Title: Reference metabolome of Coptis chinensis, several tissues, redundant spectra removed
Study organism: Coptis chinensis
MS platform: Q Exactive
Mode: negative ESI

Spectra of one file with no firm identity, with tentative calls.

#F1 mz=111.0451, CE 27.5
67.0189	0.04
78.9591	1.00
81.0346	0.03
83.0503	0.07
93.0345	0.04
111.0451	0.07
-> Ion formula C6H7O2-; adduct and structure open. Much of the strong signal is not assigned to this ion.

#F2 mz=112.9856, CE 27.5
57.0345	0.01
68.9957	1.00 <CF3->
85.0295	0.04
112.9856	0.06 <C2F3O2- precursor>
-> Likely Trifluoroacetic acid, O=C(O)C(F)(F)F (C2HF3O2, [M-H]-). Likely class: Carboxylic acids and derivatives.
Structure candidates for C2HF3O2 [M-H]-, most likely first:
- Trifluoroacetic acid, O=C(O)C(F)(F)F, p=82%
- something else, p=18%

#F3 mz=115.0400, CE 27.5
69.0346	0.11 <C4H5O->
71.0138	0.11 <C3H3O2->
71.0502	0.19 <C4H7O->
85.0294	0.58 <C4H5O2->
97.0294	1.00 <C5H5O2->
113.0241	0.01
115.0400	0.70 <C5H7O3- precursor>
-> Best ion formula, uncertain: C5H7O3-. This spectrum alone may not be enough to confirm it.

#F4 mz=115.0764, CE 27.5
71.0138	0.15 <C3H3O2->
71.0501	0.02 <C4H7O->
85.0296	0.03 <C4H5O2->
97.0295	0.04
97.9312	0.02
115.0764	1.00 <C6H11O2- precursor>
-> Best ion formula, uncertain: C6H11O2-. This spectrum alone may not be enough to confirm it.
Structure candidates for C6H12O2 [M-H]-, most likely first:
- hexanoate, CCCCCC(=O)O, p=9%
- 2,3-dimethylbutyric acid, CC(C)C(C)C(=O)O, p=3%
- 2-ethylbutyric acid, CCC(CC)C(=O)O, p=3%
- something else, p=85%

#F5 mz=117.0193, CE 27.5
73.0294	1.00 <C3H5O2->
99.0088	0.10 <C4H3O3->
117.0193	0.26 <C4H5O4- precursor>
-> Likely Succinic acid, O=C(O)CCC(=O)O (C4H6O4, [M-H]-).
Structure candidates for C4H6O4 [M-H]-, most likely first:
- Succinic acid, O=C(O)CCC(=O)O, p=72%
- something else, p=28%

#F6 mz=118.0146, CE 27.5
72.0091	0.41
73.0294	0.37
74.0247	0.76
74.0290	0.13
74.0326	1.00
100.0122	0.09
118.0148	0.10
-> Ion formula C3H4NO4-; adduct and structure open.

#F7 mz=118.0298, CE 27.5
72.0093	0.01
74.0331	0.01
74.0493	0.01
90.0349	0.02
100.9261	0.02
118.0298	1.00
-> Ion C7H4NO-, likely [M-H]- of C7H5NO; structure open.

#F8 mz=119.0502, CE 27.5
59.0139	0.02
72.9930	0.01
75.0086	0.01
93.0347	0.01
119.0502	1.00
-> Ion C8H7O-, likely [M-H]- of C8H8O; structure open.

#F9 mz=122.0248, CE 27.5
66.0349	0.03 <C4H4N->
94.0298	0.62 <C5H4NO->
122.0248	1.00 <C6H4NO2- precursor>
-> Ion C6H4NO2-, likely [M-H]- of C6H5NO2; structure open.
Structure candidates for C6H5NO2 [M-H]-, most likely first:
- 1H-pyrrole-2,5-dicarbaldehyde, O=Cc1ccc(C=O)[nH]1, p=16%
- 1H-pyrrole-2,4-dicarbaldehyde, O=Cc1c[nH]c(C=O)c1, p=6%
- something else, p=78%

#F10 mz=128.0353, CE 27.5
82.0297	0.02 <C4H4NO->
84.0453	0.01 <C4H6NO->
128.0353	1.00 <C5H6NO3- precursor>
-> Ion formula C5H6NO3-; adduct and structure open. Likely class: Carboxylic acids and derivatives.

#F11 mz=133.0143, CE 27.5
71.0138	0.46 <C3H3O2->
72.9931	0.10 <C2HO3->
89.0244	0.08 <C3H5O3->
103.0402	0.02
115.0037	1.00 <C4H3O4->
133.0143	0.32 <C4H5O5- precursor>
-> Likely Malic acid, O=C(O)CC(O)C(=O)O (C4H6O5, [M-H]-). Likely class: Hydroxy acids and derivatives.
Structure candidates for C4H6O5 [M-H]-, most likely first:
- Malic acid, O=C(O)CC(O)C(=O)O, p=83%
- 2,3-dihydroxy-4-oxobutanoic acid, O=CC(O)C(O)C(=O)O, p=3%
- something else, p=14%

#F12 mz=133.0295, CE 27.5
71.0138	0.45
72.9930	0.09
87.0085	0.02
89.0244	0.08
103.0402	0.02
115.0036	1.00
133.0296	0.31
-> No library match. Formula: undetermined.

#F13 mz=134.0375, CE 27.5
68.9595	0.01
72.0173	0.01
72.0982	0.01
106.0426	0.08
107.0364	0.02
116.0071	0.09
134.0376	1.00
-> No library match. Formula: undetermined. Precursor loses CO to 106.0426.

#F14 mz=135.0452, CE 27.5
75.0086	0.01
93.0348	0.01 <C6H5O->
107.0504	0.04 <C7H7O->
135.0453	1.00 <C8H7O2- precursor>
-> Ion C8H7O2-, likely [M-H]- of C8H8O2; structure open.
Structure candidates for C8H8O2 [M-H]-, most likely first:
- 2-Hydroxy-4-methylbenzaldehyde, Cc1ccc(C=O)c(O)c1, p=15%
- 2,6-Dimethylbenzoquinone, CC1=CC(=O)C=C(C)C1=O, p=9%
- 3-methylsalicylaldehyde, Cc1cccc(C=O)c1O, p=5%
- 2-hydroxy-6-methyl-4-methylidenecyclohexa-2,5-dien-1-one, C=C1C=C(C)C(=O)C(O)=C1, p=5%
- CC1=C(C)C(=O)C=CC1=O, p=4%
- something else, p=62%

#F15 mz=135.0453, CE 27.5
75.0085	0.02
107.0503	0.02 <C7H7O->
135.0453	1.00 <C8H7O2- precursor>
-> Ion C8H7O2-, likely [M-H]- of C8H8O2; structure open.
Structure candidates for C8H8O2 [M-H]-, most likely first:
- 2-Hydroxy-4-methylbenzaldehyde, Cc1ccc(C=O)c(O)c1, p=15%
- 2,6-Dimethylbenzoquinone, CC1=CC(=O)C=C(C)C1=O, p=9%
- 3-methylsalicylaldehyde, Cc1cccc(C=O)c1O, p=5%
- 2-hydroxy-6-methyl-4-methylidenecyclohexa-2,5-dien-1-one, C=C1C=C(C)C(=O)C(O)=C1, p=5%
- CC1=C(C)C(=O)C=CC1=O, p=4%
- something else, p=62%

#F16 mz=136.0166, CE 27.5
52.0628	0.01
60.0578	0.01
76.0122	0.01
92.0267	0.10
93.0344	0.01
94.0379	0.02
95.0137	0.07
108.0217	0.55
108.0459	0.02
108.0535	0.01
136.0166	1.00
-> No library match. Candidate ion formulas, none certain: C3H7NO3P- (score 0.60, explains 62%). Top candidate: [M-H]- of C3H8NO3P. Precursor loses CO to 108.0217, CO2 to 92.0267.

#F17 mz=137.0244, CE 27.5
65.0395	0.01
74.9910	0.03
75.0087	0.02
77.0129	0.02
93.0345	1.00 <C6H5O->
109.0296	0.02
137.0246	0.27 <C7H5O3- precursor>
-> [M-H]- of C7H6O3; best candidate, uncertain: Salicylic acid, O=C(O)c1ccccc1O.
Structure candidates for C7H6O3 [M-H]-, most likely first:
- Salicylic acid, O=C(O)c1ccccc1O, p=52%
- 4-Hydroxybenzoic acid, O=C(O)c1ccc(O)cc1, p=14%
- O=C(O)C1=CC(=CO)C=C1, p=7%
- 3-hydroxybenzoic acid, O=C(O)c1cccc(O)c1, p=6%
- something else, p=21%

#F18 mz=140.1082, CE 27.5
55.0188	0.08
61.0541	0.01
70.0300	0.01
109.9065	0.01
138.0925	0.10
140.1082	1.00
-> Ion C8H14NO-, likely [M-H]- of C8H15NO; structure open.

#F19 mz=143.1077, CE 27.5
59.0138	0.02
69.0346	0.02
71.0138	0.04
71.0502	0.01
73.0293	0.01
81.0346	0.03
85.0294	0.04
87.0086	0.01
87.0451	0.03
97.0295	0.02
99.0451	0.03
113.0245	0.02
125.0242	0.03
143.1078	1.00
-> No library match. Candidate ion formulas, none certain: C8H15O2- (score 0.42, explains 65%). Precursor loses C4H8 to 87.0451. Small ions: 99.0451 C5H7O2-, 87.0451 C4H7O2-, 85.0294 C4H5O2-, 73.0293 C3H5O2-, 71.0502 C4H7O-, 71.0138 C3H3O2-, 69.0346 C4H5O-, 59.0138 C2H3O2-.

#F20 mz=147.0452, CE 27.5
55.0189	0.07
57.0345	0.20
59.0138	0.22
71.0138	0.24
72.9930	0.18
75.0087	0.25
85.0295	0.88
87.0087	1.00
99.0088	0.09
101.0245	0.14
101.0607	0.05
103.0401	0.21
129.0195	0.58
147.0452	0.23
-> Ion formula C9H7O2-; adduct and structure open.

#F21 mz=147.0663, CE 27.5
55.0187	0.02
59.0138	0.06 <C2H3O2->
71.0138	0.05 <C3H3O2->
71.0502	0.25 <C4H7O->
72.9928	0.02
73.0659	0.05 <C4H9O->
75.0086	0.03
85.0294	0.05 <C4H5O2->
87.0087	0.04 <C3H3O3->
99.0089	0.02
101.0608	0.79 <C5H9O2->
129.0191	0.06
145.0507	0.02
147.0663	1.00 <C6H11O4- precursor>
-> Best ion formula, uncertain: C6H11O4-. This spectrum alone may not be enough to confirm it.

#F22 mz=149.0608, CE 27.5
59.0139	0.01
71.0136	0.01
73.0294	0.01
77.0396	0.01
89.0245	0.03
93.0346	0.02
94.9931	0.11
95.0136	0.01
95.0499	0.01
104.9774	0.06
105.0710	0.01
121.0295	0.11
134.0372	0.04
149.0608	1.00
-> Best ion formula, uncertain: C9H9O2-. This spectrum alone may not be enough to confirm it.

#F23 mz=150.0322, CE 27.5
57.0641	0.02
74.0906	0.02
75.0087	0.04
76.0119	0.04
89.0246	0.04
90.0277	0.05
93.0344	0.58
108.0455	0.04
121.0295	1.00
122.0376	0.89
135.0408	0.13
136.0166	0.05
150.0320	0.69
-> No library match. Candidate ion formulas, none certain: C4H9NO3P- (score 0.17, explains 72%). Precursor loses CO to 122.0376. Small ions: 93.0344 C6H5O-.

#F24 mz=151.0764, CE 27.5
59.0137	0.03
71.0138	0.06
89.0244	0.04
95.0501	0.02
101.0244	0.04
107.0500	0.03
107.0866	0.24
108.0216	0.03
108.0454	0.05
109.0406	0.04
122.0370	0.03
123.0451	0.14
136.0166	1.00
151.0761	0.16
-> Best ion formula, uncertain: C9H11O2-. This spectrum alone may not be enough to confirm it. Much of the strong signal is not assigned to this ion.

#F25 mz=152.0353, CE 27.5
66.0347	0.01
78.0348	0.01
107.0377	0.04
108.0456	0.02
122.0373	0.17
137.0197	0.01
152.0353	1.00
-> Ion C7H6NO3-, likely [M-H]- of C7H7NO3; structure open.

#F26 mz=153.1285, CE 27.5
71.0504	0.01 <C4H7O->
97.0659	0.21 <C6H9O->
99.0814	0.08 <C6H11O->
109.0292	0.08
125.0975	0.01 <C8H13O->
137.0971	0.02 <C9H13O->
153.1285	1.00 <C10H17O- precursor>
-> Ion C10H17O-, likely [M-H]- of C10H18O; structure open.

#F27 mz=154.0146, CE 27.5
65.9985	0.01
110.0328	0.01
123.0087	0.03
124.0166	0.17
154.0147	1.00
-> [M-H]- of C6H5NO4; best candidate, uncertain: 4-Nitrocatechol, O=[N+]([O-])c1ccc(O)c(O)c1.

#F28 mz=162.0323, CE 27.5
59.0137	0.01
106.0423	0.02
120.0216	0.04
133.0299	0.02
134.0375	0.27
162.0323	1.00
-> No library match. Formula: undetermined. Precursor loses CO to 134.0375, C2H2O to 120.0216.

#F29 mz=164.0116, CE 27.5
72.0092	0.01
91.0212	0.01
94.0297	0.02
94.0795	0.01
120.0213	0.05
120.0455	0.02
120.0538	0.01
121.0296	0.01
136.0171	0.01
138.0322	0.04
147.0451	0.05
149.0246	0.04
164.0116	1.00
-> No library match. Formula: undetermined. Precursor loses CO to 136.0171, CO2 to 120.0213. Small ions: 72.0092 C2H2NO2-.
